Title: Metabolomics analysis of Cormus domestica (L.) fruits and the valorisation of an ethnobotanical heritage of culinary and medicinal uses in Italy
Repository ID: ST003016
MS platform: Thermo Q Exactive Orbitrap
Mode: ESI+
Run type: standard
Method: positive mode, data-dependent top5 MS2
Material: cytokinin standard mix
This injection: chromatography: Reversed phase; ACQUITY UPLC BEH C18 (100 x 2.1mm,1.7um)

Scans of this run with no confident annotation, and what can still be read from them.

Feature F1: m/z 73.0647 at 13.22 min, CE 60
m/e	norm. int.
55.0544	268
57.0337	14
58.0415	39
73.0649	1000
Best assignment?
C4H9O+; most likely C4H8O as [M+H]+. No structure assigned. Likely class: Organooxygen compounds.
Assigned peaks: m/z 73.0649 C4H9O+ precursor; m/z 57.0337 C3H5O+ (loss of CH4); m/z 55.0544 C4H7+ (loss of H2O)
Structure candidates for C4H8O [M+H]+, most likely first: Butanone, CCC(C)=O 33%; 2-methylpropanal, CC(C)C=O 11%; something else 56%

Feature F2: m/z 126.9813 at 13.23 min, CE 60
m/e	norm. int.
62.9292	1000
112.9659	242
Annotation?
Probably not a sample metabolite as such: copper adduct ion, CuC2H8O2+.

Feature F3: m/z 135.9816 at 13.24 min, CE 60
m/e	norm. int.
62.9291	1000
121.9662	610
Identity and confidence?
Likely inorganic or metal-containing ion.

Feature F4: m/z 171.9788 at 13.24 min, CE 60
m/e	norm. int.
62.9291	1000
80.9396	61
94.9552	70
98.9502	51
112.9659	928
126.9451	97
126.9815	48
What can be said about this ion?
Likely inorganic or metal-containing ion.

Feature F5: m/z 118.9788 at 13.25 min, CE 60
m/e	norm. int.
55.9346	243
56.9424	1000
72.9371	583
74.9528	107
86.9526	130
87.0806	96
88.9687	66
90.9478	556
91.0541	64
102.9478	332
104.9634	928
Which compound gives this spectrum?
Likely inorganic or metal-containing ion.

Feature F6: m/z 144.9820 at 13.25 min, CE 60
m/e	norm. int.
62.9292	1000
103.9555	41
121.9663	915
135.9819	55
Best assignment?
Likely inorganic or metal-containing ion.

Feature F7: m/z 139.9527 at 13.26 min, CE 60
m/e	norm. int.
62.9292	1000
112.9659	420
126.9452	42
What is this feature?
Likely inorganic or metal-containing ion.

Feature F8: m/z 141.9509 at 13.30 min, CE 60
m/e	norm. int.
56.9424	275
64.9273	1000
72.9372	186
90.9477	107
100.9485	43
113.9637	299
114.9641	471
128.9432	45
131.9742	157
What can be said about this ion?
Likely inorganic or metal-containing ion. The spectrum may be mixed.
